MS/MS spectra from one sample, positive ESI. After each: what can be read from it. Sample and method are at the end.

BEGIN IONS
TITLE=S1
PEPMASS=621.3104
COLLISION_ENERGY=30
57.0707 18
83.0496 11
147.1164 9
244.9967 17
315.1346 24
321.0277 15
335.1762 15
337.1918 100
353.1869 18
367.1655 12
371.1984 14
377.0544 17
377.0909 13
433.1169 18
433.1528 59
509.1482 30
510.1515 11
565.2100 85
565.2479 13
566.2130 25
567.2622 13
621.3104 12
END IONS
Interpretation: By mass alone: 83.0496 C5H7O+. Formula: undetermined. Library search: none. The spectrum may be mixed. It comes off at 12.0 min.

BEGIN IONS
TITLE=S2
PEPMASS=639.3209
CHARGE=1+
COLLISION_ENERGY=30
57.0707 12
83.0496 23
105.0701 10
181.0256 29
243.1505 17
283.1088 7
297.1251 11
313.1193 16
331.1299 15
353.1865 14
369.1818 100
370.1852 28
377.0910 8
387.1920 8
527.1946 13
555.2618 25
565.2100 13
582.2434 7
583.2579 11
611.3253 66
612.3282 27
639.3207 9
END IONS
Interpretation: By mass alone: 105.0701 C8H9+, 83.0496 C5H7O+. Formula: undetermined. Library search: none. It comes off at 12.0 min.

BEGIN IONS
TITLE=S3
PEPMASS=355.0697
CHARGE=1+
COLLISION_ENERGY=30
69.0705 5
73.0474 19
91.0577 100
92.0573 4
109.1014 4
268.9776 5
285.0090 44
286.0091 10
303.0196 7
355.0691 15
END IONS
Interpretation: Reads as siloxane background ion. (p = 0.95). It comes off at 12.0 min.

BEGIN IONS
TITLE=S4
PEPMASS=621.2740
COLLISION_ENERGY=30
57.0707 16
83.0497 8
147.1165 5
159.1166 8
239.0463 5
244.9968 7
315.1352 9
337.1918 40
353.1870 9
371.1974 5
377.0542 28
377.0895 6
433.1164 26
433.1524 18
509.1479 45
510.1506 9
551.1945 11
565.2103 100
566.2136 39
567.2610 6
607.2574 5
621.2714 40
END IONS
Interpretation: By mass alone: 159.1166 C12H15+, 83.0497 C5H7O+. Formula: undetermined. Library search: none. It comes off at 12.0 min.

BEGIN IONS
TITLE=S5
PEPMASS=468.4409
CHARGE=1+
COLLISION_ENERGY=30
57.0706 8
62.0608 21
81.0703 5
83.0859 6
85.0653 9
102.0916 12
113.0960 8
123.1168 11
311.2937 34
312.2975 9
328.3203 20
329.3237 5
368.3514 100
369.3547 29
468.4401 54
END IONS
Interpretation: Composition C29H58NO3+; not identified further. It comes off at 12.0 min.

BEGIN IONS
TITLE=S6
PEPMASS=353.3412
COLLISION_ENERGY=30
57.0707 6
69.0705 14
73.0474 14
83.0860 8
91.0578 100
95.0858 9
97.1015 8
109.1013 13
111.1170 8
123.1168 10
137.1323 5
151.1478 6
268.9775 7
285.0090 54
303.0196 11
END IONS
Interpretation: Composition C23H45O2+; not identified further. A better scan would help confirm this. Some main peaks are unassigned, so the spectrum may be mixed. It comes off at 12.0 min.

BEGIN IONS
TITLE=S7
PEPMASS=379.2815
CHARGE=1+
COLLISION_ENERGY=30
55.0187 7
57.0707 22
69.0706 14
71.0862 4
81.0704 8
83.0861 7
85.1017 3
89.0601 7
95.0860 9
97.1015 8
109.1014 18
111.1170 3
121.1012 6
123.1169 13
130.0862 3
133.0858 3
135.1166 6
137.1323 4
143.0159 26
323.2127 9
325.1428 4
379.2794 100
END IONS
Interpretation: By mass alone: 137.1323 C10H17+, 135.1166 C10H15+, 133.0858 C6H13O3+, 130.0862 C6H12NO2+, 121.1012 C9H13+, 111.1170 C8H15+, 109.1014 C8H13+, 97.1015 C7H13+, 95.0860 C7H11+, 89.0601 C4H9O2+, 85.1017 C6H13+, 83.0861 C6H11+, 81.0704 C6H9+, 71.0862 C5H11+, 69.0706 C5H9+. Commonly read as 89.0601 (polyethylene glycol unit), though other structures fit. Formula: undetermined. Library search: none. It comes off at 12.0 min.

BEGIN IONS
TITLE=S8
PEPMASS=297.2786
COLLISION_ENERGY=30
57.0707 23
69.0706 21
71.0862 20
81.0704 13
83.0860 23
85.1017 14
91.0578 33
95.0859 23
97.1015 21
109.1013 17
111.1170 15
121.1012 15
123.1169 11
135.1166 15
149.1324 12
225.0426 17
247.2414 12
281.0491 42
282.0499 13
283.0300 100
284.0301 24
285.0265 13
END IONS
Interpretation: Tentative composition C19H37O2+. The spectrum may be mixed. It comes off at 12.0 min.

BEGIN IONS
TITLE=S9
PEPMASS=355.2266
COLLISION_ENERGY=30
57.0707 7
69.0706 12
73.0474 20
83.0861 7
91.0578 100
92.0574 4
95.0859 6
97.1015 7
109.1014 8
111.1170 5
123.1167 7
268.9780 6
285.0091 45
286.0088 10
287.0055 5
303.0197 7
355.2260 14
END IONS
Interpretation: Tentative composition C23H31O3+. Possibly formed in the source. Some main peaks are unassigned, so the spectrum may be mixed. The spectrum may be mixed. It comes off at 12.0 min.

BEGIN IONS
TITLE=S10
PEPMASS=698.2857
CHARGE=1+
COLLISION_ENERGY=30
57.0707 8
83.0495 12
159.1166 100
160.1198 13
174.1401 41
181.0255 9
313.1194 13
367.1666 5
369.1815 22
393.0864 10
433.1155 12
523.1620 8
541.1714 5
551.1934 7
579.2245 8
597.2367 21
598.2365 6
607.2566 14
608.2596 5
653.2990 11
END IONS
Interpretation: By mass alone: 159.1166 C12H15+, 83.0495 C5H7O+. Formula: undetermined. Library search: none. It comes off at 12.0 min.

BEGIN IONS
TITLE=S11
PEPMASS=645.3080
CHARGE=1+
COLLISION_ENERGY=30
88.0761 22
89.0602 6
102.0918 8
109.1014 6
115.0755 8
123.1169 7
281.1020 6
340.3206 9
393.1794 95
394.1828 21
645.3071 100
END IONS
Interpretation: By mass alone: 115.0755 C6H11O2+, 109.1014 C8H13+, 102.0918 C5H12NO+, 89.0602 C4H9O2+, 88.0761 C4H10NO+. Formula: undetermined. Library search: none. It comes off at 12.1 min.

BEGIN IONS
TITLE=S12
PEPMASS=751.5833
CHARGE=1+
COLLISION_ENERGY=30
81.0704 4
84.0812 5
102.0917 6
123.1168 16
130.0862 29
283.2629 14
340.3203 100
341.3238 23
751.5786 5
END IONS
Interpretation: By mass alone: 130.0862 C6H12NO2+, 102.0917 C5H12NO+. Formula: undetermined. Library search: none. It comes off at 12.1 min.

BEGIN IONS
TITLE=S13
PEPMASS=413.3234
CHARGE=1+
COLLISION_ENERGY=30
57.0707 3 C4H9+
69.0706 1 C5H9+
71.0862 1 C5H11+
83.0861 1 C6H11+
95.0859 1 C7H11+
105.0700 1 C8H9+
107.0493 2 C7H7O+
109.1014 1 C8H13+
115.0754 1 C6H11O2+
123.1170 1
137.1324 1 C10H17+
163.1115 1 C11H15O+
202.1069 1
247.1688 1
281.1016 1
299.0611 1
310.3105 1
357.2418 1
411.3075 1
413.3228 100 precursor
END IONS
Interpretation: Tentatively 3-(3-hexadecoxy-2-hydroxypropoxy)propane-1,2-diol, CCCCCCCCCCCCCCCCOCC(O)COCC(O)CO or a related isomer (C22H46O5, [M+Na]+). Likely class: Glycerolipids. Another ion of the same compound would help confirm this. (p = 0.52). It comes off at 12.1 min.

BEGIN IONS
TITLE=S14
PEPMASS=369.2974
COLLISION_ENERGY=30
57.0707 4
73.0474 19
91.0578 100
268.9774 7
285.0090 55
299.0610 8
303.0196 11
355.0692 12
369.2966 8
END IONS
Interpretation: Reads as siloxane background ion. (p = 0.95). It comes off at 12.1 min.

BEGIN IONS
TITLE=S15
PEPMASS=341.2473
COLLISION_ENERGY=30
57.0707 26 C4H9+
69.0706 16 C5H9+
71.0862 13 C5H11+
74.0607 31
81.0704 10 C6H9+
83.0861 18 C6H11+
85.0653 72 C5H9O+
85.1017 9 C6H13+
91.0578 10
95.0859 16 C7H11+
97.1015 12 C7H13+
109.1013 13 C8H13+
111.1170 7 C8H15+
119.0492 10 C8H7O+
123.1168 9
229.1221 8 C15H17O2+
285.1842 15
312.3253 50
313.3287 11
322.3098 20
323.3128 6
341.2468 100 precursor
END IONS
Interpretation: Likely formula C23H32O2 ([M+H]+, ion C23H33O2+). (p = 0.77) The spectrum may be mixed. It comes off at 12.1 min.

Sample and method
Sample origin: Cricetulus griseus
Instrument: Thermo Q Exactive Orbitrap
Study design: Lipidomics of Golgi membrane from Chinese hamster ovary cells to detect short acyl chain phosphatidylcholines. The finding suggests how short phosphatidic acid and diacylglycerol could be generated for COPI vesicle fission. Only one run is present, so there is no comparison.
Extract: acidified chloroform/methanol (1:2)
Material: Golgi membrane from CHO cells
Sample: chromatography: Reversed phase; ACQUITY BEH C8 column (2.1 × 100 mm, 1.7 µm); Golgi membrane sample
Title: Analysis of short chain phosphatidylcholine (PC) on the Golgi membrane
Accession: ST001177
